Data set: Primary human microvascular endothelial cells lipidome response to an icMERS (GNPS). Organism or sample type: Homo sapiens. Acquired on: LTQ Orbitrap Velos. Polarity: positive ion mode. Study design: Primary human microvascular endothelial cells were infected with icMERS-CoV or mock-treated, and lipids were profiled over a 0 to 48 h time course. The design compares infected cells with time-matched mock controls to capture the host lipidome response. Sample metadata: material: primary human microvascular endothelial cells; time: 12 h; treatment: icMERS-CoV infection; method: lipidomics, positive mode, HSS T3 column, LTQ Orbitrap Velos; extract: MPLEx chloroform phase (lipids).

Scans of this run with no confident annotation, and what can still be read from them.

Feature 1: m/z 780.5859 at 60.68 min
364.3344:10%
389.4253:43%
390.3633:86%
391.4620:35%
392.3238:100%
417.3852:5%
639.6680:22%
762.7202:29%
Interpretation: Best ion formula, uncertain: C45H83NO7P+.

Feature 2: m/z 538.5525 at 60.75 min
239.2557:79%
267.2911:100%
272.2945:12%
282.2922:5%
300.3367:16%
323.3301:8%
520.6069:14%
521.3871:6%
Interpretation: Ion C35H72NO2+, likely [M+H]+ of C35H71NO2; structure open. This scan alone may not settle the call.
Peak assignments: m/z 272.2945 C17H38NO+ | m/z 323.3301 C22H43O+

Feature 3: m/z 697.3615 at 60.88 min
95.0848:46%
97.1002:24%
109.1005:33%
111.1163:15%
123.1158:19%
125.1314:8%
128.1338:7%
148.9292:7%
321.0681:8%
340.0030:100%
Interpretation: By mass alone: 125.1314 C9H17+, 123.1158 C9H15+, 111.1163 C8H15+, 109.1005 C8H13+, 97.1002 C7H13+, 95.0848 C7H11+.
